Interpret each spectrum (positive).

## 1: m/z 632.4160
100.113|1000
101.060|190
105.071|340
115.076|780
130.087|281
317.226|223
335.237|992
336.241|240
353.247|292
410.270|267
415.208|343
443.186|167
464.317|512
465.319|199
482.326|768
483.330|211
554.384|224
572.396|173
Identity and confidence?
Best ion formula, uncertain: C36H58NO8+. Retention time: 729 s.
Assigned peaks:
  100.113 C6H14N+
  101.060 C5H9O2+
  105.071 C8H9+
  115.076 C6H11O2+
  130.087 C6H12NO2+
  317.226 C24H29+
  335.237 C24H31O+
  353.247 C24H33O2+
  410.270 C26H36NO3+
  464.317 C27H44O6+•
  482.326 C30H44NO4+
  572.396 C34H54NO6+ loss of C2H4O2

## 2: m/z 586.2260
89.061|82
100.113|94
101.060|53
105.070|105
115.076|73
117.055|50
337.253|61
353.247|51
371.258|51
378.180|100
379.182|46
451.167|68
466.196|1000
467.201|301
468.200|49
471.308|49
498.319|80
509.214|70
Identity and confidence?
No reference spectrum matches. No formula scored well. Small ions: 105.070 C8H9+, 101.060 C5H9O2+, 100.113 C6H14N+, 89.061 C4H9O2+. Retention time: 731 s.

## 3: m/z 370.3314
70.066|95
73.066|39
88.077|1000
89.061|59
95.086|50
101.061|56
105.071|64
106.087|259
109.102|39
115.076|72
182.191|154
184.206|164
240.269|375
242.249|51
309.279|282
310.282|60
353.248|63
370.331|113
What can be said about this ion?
A weak lead: FA 18:1 amide of diethanolamine, C22H43NO3, [M+H]+. Retention time: 732 s.
Assigned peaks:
  70.066 C4H8N+
  88.077 C4H10NO+
  95.086 C7H11+
  101.061 C5H9O2+
  105.071 C8H9+
  106.087 C4H12NO2+
  115.076 C6H11O2+
  182.191 C12H24N+
  184.206 C12H26N+
  240.269 C16H34N+
  242.249 C15H32NO+
  309.279 C20H37O2+ loss of C2H7NO
  370.331 C22H44NO3+ (precursor)

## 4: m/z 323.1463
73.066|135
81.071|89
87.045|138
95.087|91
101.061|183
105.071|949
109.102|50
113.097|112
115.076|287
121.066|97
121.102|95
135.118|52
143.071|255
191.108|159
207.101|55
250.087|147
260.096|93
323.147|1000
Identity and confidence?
Best ion formula, uncertain: C15H24NaO6+. Retention time: 733 s.
Assigned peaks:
  73.066 C4H9O+
  81.071 C6H9+
  87.045 C4H7O2+
  95.087 C7H11+
  101.061 C5H9O2+
  105.071 C8H9+
  109.102 C8H13+
  113.097 C7H13O+
  115.076 C6H11O2+
  121.066 C8H9O+
  121.102 C9H13+
  135.118 C10H15+
  191.108 C12H15O2+
  207.101 C10H16NaO3+
  323.147 C15H24NaO6+ (precursor)

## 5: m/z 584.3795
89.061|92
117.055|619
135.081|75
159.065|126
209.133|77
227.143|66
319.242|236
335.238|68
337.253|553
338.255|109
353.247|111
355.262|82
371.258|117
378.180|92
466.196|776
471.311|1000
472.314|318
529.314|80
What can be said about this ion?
Likely formula C31H50O9 ([M+NH4]+, ion C31H54NO9+). Retention time: 734 s.

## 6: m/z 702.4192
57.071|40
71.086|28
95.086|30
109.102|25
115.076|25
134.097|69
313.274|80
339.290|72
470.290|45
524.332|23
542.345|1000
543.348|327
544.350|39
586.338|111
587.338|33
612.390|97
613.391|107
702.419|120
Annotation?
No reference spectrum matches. Ranked ion formulas (unconfirmed): C37H61NNaO10+ (score 0.11, explains 100%). Small ions: 134.097 C9H12N+. Retention time: 735 s.

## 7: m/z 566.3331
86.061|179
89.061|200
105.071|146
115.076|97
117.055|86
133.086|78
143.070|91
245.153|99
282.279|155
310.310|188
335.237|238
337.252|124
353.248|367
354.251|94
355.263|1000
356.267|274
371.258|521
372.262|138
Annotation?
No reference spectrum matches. No formula scored well. Small ions: 117.055 C5H9O3+, 105.071 C8H9+, 89.061 C4H9O2+, 86.061 C4H8NO+. Retention time: 736 s.

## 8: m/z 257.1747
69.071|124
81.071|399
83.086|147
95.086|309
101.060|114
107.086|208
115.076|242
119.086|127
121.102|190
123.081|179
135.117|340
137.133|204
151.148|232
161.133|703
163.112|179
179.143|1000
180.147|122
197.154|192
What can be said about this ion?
Likely formula C14H24O4 ([M+H]+, ion C14H25O4+). Retention time: 736 s.
Assigned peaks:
  69.071 C5H9+
  81.071 C6H9+
  83.086 C6H11+
  95.086 C7H11+
  101.060 C5H9O2+
  107.086 C8H11+
  115.076 C6H11O2+
  119.086 C9H11+
  121.102 C9H13+
  123.081 C8H11O+
  135.117 C10H15+
  137.133 C10H17+
  151.148 C11H19+
  161.133 C12H17+ loss of C2H8O4
  163.112 C11H15O+ loss of C3H10O3
  179.143 C12H19O+ loss of C2H6O3
  197.154 C12H21O2+ loss of C2H4O2

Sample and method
Organism: Fusarium fujikuroi
Acquired on: Q Exactive
Run details: treatment: conditioned medium of R. solanacearum ΔrmyA mutant (no ralsolamycin); medium: high-nitrogen ICI medium (60 mM NH4NO3); material: culture extract
Dataset: Fusarium
Accession: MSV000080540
